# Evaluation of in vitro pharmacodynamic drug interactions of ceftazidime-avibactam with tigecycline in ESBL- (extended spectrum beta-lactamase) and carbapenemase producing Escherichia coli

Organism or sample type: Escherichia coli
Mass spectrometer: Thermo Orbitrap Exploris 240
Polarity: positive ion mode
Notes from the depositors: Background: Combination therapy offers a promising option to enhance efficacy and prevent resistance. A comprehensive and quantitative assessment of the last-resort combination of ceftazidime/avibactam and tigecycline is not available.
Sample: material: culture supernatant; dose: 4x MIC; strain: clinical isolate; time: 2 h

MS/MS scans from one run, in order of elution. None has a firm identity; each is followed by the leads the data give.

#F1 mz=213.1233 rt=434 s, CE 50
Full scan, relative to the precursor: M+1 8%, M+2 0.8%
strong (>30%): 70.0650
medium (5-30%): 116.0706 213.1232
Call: [M+H]+ of C10H16N2O3; a weak lead is Pro-Pro, O=C(O)C1CCCN1C(=O)C1CCCN1 or something close to it. Likely class: Carboxylic acids and derivatives.
Possible structures for C10H16N2O3 [M+H]+ (probability): Pro-Pro, O=C(O)C1CCCN1C(=O)C1CCCN1 0.60; none of these 0.40

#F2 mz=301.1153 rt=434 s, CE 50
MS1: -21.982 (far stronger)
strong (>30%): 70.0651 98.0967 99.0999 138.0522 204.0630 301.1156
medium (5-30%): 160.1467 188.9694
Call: Ion C14H18N2NaO4+, likely [M+Na]+ of C14H18N2O4; structure open. Likely class: Carboxylic acids and derivatives.
Possible structures for C14H18N2O4 [M+Na]+ (probability): prolyltyrosine, O=C(O)C(Cc1ccc(O)cc1)NC(=O)C1CCCN1 0.23; tyrosyl-proline, NC(Cc1ccc(O)cc1)C(=O)N1CCCC1C(=O)O 0.06; none of these 0.71

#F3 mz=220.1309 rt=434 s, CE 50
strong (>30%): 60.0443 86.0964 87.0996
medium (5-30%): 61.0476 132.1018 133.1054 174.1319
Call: By mass alone: 132.1018 C6H14NO2+, 86.0964 C5H12N+, 60.0443 C2H6NO+. Often a marker: 86.0964 (leucine or isoleucine immonium); isomers are possible. The spectrum may be mixed.

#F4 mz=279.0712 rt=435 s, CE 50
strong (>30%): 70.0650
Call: Best ion formula, uncertain: C9H17KN2NaO4+. This ion alone may not settle the call. The spectrum may be mixed.

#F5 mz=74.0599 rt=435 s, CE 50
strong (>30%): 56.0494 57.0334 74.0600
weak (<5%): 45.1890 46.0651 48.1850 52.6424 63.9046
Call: Ion C3H8NO+, likely [M+H]+ of C3H7NO; structure open.
Possible structures for C3H7NO [M+H]+ (probability): Aminoacetone, CC(=O)CN 0.39; Propanamide, CCC(N)=O 0.09; 2-aminoprop-2-en-1-ol, C=C(N)CO 0.03; none of these 0.49

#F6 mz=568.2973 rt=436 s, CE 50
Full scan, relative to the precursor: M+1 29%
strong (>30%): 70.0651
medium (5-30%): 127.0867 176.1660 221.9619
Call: Best ion formula, uncertain: C26H42N5O9+.

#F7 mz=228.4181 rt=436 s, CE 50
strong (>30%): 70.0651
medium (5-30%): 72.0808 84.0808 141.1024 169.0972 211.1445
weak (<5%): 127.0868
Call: No annotation. The spectrum may be mixed.

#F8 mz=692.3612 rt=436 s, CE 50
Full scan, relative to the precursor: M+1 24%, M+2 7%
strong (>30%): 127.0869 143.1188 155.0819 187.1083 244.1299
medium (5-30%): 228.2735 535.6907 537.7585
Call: [2M+NH4]+ of C16H23N3O5; a weak lead is Gly-Val-Tyr, CC(C)C(NC(=O)CN)C(=O)NC(Cc1ccc(O)cc1)C(=O)O or something close to it. This ion alone may not settle the call.

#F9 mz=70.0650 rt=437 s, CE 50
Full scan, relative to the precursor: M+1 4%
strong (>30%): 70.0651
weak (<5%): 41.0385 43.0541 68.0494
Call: Composition C4H8N+; not identified further. Possibly formed in the source.

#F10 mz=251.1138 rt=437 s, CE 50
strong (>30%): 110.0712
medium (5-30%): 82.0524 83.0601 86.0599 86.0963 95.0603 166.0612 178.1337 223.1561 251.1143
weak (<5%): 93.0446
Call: Ion C11H15N4O3+, likely [M+H]+ of C11H14N4O3; structure open. Likely class: Carboxylic acids and derivatives. The spectrum may be mixed.

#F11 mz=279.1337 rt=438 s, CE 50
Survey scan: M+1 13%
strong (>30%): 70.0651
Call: Ion C14H19N2O4+, likely [M+H]+ of C14H18N2O4; structure open. Likely class: Carboxylic acids and derivatives. A better scan would help confirm this.
Possible structures for C14H18N2O4 [M+H]+ (probability): prolyltyrosine, O=C(O)C(Cc1ccc(O)cc1)NC(=O)C1CCCN1 0.41; none of these 0.59

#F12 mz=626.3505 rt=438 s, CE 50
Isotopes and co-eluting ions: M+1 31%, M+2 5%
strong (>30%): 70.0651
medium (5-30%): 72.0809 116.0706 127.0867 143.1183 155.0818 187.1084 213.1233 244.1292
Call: By mass alone: 155.0818 C7H11N2O2+, 127.0867 C6H11N2O+, 116.0706 C5H10NO2+, 72.0809 C4H10N+, 70.0651 C4H8N+. Often a marker: 70.0651 (proline immonium); isomers are possible.

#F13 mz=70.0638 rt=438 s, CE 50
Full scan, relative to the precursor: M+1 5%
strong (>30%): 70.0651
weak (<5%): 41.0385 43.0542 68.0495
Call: Best ion formula, uncertain: C4H8N+.

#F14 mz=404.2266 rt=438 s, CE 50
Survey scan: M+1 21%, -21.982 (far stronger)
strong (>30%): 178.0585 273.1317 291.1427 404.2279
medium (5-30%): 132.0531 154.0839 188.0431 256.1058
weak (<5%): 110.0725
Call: [M+Na]+ of C18H31N5O4; a weak lead is CCC(C)C(NC(=O)C(Cc1cnc[nH]1)NC(=O)C(N)CC(C)C)C(=O)O or something close to it. Likely class: Polypeptides.

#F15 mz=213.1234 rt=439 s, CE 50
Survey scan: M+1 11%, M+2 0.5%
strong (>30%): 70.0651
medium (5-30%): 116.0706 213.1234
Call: [M+H]+ of C10H16N2O3; a weak lead is Pro-Pro, O=C(O)C1CCCN1C(=O)C1CCCN1 or something close to it. Likely class: Carboxylic acids and derivatives.
Possible structures for C10H16N2O3 [M+H]+ (probability): Pro-Pro, O=C(O)C1CCCN1C(=O)C1CCCN1 0.60; none of these 0.40

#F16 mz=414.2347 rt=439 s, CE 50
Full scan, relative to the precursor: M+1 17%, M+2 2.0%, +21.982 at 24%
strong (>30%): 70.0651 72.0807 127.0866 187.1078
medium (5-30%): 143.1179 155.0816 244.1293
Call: [M+H]+ of C18H31N5O6; a weak lead is CC(N)C(=O)NC(C(=O)NCC(=O)N1CCCC1C(=O)NC(C)C(=O)O)C(C)C or something close to it. Likely class: Polypeptides.
Possible structures for C18H31N5O6 [M+H]+ (probability): CC(N)C(=O)NC(C(=O)NCC(=O)N1CCCC1C(=O)NC(C)C(=O)O)C(C)C 0.39; CC(NC(=O)C1CCCN1C(=O)CNC(=O)C(C)NC(=O)C(N)C(C)C)C(=O)O (in silico) 0.03; none of these 0.58

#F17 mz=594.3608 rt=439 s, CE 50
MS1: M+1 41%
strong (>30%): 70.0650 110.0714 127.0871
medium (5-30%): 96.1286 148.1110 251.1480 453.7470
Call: By mass alone: 110.0714 C5H8N3+, 70.0650 C4H8N+. Often a marker: 110.0714 (histidine immonium), 70.0650 (proline immonium); isomers are possible.

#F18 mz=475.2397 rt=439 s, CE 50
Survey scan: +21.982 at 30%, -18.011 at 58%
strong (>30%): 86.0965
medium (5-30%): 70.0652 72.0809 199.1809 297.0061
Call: Ion C20H35N4O9+, likely [M+H]+ of C20H34N4O9; structure open. Likely class: Polypeptides.

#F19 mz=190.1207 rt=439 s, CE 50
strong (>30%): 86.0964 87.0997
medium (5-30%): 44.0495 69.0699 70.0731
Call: By mass alone: 86.0964 C5H12N+, 69.0699 C5H9+, 44.0495 C2H6N+. Often a marker: 86.0964 (leucine or isoleucine immonium); isomers are possible. The spectrum may be mixed.
